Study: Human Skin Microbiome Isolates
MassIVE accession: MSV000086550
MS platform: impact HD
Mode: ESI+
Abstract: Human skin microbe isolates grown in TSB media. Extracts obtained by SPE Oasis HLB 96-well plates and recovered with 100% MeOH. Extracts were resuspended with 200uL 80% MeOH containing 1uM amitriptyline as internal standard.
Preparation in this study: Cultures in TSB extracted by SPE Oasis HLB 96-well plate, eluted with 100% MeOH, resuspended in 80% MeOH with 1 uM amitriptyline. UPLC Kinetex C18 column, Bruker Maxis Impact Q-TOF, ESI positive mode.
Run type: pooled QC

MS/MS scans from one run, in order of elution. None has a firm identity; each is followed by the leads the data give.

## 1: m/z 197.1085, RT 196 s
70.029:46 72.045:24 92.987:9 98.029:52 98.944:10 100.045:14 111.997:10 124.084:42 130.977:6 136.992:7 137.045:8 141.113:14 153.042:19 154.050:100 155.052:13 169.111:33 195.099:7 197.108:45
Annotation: Unassigned.

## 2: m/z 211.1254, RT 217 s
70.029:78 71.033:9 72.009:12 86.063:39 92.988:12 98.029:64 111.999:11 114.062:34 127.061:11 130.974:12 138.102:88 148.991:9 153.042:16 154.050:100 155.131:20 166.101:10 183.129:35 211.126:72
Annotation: Mass differences fit CO to 183.129.

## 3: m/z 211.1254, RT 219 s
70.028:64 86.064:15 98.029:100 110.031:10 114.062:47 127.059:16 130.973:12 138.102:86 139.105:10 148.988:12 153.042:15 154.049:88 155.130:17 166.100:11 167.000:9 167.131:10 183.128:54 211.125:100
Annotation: No annotation.

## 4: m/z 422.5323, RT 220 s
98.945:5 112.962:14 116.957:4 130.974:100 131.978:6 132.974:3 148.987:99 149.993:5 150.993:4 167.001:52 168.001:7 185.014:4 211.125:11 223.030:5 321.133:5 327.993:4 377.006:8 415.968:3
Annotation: Likely inorganic or metal-containing ion. (p = 0.80)

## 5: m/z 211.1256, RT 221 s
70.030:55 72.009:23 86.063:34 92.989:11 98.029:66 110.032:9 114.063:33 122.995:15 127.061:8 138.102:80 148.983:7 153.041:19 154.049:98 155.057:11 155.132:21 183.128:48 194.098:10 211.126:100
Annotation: Mass differences fit NH3 to 194.098.

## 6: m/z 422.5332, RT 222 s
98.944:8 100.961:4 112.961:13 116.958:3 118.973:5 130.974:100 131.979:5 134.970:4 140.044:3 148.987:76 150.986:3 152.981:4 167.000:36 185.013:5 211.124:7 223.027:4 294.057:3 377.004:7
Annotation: Likely inorganic or metal-containing ion. (p = 0.80)

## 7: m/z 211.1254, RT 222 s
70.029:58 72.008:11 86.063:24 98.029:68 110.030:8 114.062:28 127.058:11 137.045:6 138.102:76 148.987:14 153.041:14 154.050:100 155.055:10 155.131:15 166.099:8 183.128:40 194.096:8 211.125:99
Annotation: No annotation.

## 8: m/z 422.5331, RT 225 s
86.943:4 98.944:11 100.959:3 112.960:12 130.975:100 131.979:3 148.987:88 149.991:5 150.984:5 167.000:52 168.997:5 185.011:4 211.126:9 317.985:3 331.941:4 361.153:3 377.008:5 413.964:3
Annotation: Likely inorganic or metal-containing ion. (p = 0.80)

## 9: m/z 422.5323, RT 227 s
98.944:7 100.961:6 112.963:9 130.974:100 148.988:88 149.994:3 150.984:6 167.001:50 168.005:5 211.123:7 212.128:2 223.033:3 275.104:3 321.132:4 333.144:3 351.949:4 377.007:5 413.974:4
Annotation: Likely inorganic or metal-containing ion. (p = 0.80)

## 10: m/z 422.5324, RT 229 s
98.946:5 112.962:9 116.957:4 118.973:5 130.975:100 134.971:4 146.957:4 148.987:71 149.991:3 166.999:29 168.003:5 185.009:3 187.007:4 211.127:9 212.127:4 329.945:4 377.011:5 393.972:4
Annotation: Likely inorganic or metal-containing ion. (p = 0.80)

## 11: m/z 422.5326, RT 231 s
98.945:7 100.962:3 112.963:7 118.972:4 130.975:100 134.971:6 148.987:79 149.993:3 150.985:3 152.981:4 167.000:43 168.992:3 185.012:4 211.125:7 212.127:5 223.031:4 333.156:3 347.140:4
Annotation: Likely inorganic or metal-containing ion. (p = 0.80)

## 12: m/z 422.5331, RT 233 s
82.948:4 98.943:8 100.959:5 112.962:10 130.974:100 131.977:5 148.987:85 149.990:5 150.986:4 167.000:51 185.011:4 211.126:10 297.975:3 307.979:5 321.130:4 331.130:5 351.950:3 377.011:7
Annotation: Likely inorganic or metal-containing ion. (p = 0.80)

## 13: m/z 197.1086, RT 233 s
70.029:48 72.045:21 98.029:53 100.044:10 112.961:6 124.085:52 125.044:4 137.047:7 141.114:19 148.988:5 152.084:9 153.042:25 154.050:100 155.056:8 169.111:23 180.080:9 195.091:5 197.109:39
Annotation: No confident match or formula.

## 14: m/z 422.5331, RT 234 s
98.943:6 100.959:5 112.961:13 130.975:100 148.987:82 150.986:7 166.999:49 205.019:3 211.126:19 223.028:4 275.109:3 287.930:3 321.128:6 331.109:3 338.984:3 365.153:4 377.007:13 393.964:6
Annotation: Likely inorganic or metal-containing ion. (p = 0.80)

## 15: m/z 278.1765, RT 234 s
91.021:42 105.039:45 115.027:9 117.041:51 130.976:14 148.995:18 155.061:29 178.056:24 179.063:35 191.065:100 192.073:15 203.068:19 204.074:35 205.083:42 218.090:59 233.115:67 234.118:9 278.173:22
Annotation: Unassigned.

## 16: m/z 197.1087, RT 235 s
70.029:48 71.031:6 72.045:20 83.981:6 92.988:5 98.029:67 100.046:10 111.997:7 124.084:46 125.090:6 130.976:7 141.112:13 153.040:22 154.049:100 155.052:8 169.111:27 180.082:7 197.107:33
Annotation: No annotation.

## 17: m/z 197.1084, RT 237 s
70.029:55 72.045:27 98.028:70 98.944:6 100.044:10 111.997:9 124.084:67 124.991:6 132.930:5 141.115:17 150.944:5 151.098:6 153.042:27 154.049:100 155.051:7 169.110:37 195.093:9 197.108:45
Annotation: Unassigned.

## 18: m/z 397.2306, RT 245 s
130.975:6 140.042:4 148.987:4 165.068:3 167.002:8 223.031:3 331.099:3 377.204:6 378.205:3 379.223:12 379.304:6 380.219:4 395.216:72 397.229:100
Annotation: Tentative formulas, best first: C24H33N2OS+ (31% of fragment height).

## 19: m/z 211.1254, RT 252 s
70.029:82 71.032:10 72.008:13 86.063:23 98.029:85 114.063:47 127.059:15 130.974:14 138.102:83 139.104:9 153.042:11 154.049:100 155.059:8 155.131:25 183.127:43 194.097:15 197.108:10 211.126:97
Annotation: No confident match or formula.

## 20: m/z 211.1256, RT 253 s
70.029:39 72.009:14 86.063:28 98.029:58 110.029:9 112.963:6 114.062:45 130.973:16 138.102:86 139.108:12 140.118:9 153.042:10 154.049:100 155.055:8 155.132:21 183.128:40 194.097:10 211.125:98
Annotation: No annotation.

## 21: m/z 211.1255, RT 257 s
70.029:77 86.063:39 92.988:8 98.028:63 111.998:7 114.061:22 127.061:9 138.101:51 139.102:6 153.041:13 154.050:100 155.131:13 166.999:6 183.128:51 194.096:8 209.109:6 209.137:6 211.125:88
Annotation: No confident match or formula.

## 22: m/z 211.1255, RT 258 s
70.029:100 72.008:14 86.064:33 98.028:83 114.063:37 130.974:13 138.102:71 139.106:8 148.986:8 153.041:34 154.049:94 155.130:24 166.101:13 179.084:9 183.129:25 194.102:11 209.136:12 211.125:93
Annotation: Not annotated.

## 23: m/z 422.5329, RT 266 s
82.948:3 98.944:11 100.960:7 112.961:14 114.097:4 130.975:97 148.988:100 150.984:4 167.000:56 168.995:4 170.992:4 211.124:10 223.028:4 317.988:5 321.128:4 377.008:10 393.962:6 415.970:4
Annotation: Likely inorganic or metal-containing ion. (p = 0.80)

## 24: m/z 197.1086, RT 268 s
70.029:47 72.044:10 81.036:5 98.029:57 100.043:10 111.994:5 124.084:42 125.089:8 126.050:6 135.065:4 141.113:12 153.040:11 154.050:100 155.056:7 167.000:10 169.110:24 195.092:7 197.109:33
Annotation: Unknown.

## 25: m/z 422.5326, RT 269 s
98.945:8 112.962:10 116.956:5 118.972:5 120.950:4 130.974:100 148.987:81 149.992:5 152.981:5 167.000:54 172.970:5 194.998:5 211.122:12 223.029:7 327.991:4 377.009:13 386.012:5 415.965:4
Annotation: Likely inorganic or metal-containing ion. (p = 0.80)
